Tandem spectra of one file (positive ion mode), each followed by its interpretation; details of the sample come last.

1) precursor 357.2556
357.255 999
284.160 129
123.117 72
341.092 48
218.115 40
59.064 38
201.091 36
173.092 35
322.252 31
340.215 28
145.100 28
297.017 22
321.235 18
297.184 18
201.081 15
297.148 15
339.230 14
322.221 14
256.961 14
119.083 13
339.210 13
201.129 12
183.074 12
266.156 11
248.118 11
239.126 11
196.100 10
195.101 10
Neutral losses: 2 H2O to 321.235. Fragments with one fitting formula: 123.117 C9H15+. Eluted at 31 s.

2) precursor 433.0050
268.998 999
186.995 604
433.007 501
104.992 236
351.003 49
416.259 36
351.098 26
Reads as salt cluster ion (C10H15O10Na6+). Estimated probability 0.83. Eluted at 23 s.

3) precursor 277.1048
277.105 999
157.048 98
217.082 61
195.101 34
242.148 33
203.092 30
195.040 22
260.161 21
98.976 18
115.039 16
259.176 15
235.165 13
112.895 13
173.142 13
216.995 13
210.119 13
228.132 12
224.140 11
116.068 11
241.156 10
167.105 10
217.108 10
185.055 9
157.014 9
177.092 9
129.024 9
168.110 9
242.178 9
Best ion formula, uncertain: C13H18NaO5+. Eluted at 25 s.

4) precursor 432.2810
432.280 999 precursor
415.252 589 C18H39O10+ (loss of NH3)
387.181 357
105.070 112 C8H9+
133.086 107 C6H13O3+ from *CCOCCOCCO
121.065 55 C8H9O+
267.121 54
177.114 46
397.227 45
383.238 44
397.265 42
59.062 39
89.060 39 C4H9O2+ from *CCOCCO
274.093 35
88.112 31
154.121 31
221.138 30 C10H21O5+ from *CCOCCOCCOCCOCCO
372.213 28
119.086 28 C9H11+
275.109 28
268.123 25
397.294 25
147.066 24 C6H11O4+
129.056 24
371.224 23
369.173 22
209.078 22
387.214 19
Likely Nonaethylene glycol, OCCOCCOCCOCCOCCOCCOCCOCCOCCO (C18H38O10, [M+NH4]+). A better scan would help confirm this. Estimated probability 0.77. Eluted at 27 s.
Possible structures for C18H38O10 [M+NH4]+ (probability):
- 0.77 Nonaethylene glycol, OCCOCCOCCOCCOCCOCCOCCOCCOCCO
- 0.23 not listed

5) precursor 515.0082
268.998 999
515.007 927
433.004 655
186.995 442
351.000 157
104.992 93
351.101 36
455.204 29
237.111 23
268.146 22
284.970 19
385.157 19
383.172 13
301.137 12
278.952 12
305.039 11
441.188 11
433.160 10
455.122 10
Reads as salt cluster ion (C12H18O12Na7+). Estimated probability 0.92. Eluted at 24 s.

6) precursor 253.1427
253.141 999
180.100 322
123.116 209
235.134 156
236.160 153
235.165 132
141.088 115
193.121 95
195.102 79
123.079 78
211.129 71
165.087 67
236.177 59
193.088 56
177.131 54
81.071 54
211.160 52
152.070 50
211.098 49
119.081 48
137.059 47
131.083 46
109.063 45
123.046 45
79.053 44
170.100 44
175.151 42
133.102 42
Neutral losses: C2H4O2 to 193.121. Fragments with one fitting formula: 133.102 C10H13+, 123.116 C9H15+, 119.081 C4H11N2O2+. Eluted at 28 s.

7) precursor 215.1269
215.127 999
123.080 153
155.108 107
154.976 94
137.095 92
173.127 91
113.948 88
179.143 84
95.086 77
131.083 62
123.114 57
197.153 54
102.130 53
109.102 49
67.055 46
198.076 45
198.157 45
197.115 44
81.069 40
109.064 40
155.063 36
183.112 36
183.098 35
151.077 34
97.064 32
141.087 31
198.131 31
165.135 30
Best ion formula, uncertain: C11H19O4+. The call may need more than this one scan. Eluted at 27 s.

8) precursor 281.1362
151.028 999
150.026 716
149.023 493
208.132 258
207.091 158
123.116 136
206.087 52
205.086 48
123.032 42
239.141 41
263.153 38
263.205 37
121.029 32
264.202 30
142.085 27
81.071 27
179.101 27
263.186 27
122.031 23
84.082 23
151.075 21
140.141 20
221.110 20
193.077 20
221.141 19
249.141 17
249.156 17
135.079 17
Best ion formula, uncertain: C15H21O5+. Eluted at 28 s.

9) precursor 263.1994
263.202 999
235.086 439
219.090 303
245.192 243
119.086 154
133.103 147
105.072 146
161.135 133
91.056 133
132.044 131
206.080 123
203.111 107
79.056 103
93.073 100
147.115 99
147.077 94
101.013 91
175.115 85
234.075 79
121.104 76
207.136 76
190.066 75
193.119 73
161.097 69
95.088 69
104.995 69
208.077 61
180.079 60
Neutral losses: C4H8 to 207.136. Fragments with one fitting formula: 119.086 C9H11+. Eluted at 33 s.

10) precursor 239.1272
163.075 999 C10H11O2+ (loss of C3H8O2)
105.034 425 C7H5O+ (loss of C6H14O3)
59.052 106
77.041 86
123.082 32
117.091 31
222.173 22
197.132 20
127.056 20
207.049 19
221.159 17
165.088 17
179.146 15
197.094 15
147.119 15
119.082 14
123.043 13
137.051 13
180.976 13
95.089 13
121.099 12
179.076 11
C13H19O4+; most likely C13H18O4 as [M+H]+. No structure assigned. A better scan would help confirm this. Estimated probability 0.89. Eluted at 33 s.
Possible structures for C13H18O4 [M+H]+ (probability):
- 0.14 1-(2-hydroxypropoxy)propan-2-yl benzoate, CC(O)COCC(C)OC(=O)c1ccccc1
- 0.04 1-(1-hydroxypropan-2-yloxy)propan-2-yl benzoate, CC(CO)OCC(C)OC(=O)c1ccccc1
- 0.82 not listed

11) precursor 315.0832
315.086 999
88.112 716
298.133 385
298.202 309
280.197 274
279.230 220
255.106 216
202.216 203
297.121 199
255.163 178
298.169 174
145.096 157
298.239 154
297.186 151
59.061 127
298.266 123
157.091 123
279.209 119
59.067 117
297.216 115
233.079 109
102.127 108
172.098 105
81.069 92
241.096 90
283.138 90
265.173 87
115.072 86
Fragments with one fitting formula: 102.127 C6H16N+, 88.112 C5H14N+, 59.061 C2H7N2+. Eluted at 28 s.

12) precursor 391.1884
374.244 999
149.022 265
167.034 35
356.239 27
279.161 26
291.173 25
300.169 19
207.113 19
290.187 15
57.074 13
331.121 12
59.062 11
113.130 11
Best ion formula, uncertain: C20H32KO5+. This ion alone may not settle the call. Much of the strong signal is not assigned to this ion. Eluted at 29 s.

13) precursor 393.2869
376.259 999 C21H34N3O3+ (loss of NH3)
377.823 162
302.185 134
293.186 111 C16H25N2O3+ (loss of C5H12N2)
292.202 92 C16H26N3O2+ (loss of C5H11NO)
393.285 90 precursor
209.128 65 C11H17N2O2+ (loss of C10H20N2O)
275.175 60 C16H23N2O2+ (loss of C5H14N2O)
358.249 52 C21H32N3O2+ (loss of H2O + NH3)
377.379 50
377.070 43
375.067 36
218.128 33
377.680 32
219.113 19
57.073 14
208.145 13
210.111 13
377.988 12
126.055 11
377.247 11
191.117 11
Tentatively CC(C)(C)C(=O)Nc1cc(NC(=O)C(C)(C)C)cc(NC(=O)C(C)(C)C)c1 (C21H33N3O3, [M+NH4]+). Likely class: Benzene and substituted derivatives. Estimated probability 0.63. Eluted at 31 s.
Possible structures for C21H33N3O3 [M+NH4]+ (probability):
- 0.63 CC(C)(C)C(=O)Nc1cc(NC(=O)C(C)(C)C)cc(NC(=O)C(C)(C)C)c1
- 0.05 N-[3,5-bis(2-methylbutanoylamino)phenyl]-2-methylbutanamide, CCC(C)C(=O)Nc1cc(NC(=O)C(C)CC)cc(NC(=O)C(C)CC)c1
- 0.32 not listed

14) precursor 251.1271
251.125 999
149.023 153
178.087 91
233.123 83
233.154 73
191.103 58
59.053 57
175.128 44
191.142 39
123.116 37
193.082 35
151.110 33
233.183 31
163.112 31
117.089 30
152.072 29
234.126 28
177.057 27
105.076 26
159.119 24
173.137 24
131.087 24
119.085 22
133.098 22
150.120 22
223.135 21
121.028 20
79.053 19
Neutral losses: C5H8O4 to 119.085. Fragments with one fitting formula: 123.116 C9H15+, 119.085 C9H11+, 79.053 C6H7+. Eluted at 28 s.

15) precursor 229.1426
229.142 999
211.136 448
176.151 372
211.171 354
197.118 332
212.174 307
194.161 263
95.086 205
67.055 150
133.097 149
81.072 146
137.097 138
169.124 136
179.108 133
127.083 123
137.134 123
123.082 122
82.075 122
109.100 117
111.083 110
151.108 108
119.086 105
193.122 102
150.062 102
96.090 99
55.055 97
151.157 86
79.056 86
Neutral losses: 2 H2O to 193.122. Fragments with one fitting formula: 95.086 C7H11+, 67.055 C5H7+, 55.055 C4H7+. Eluted at 30 s.

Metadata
Organism: Mus musculus
Material: macrophages
Method: QTOF positive mode
Genotype: RAGE knockout
Data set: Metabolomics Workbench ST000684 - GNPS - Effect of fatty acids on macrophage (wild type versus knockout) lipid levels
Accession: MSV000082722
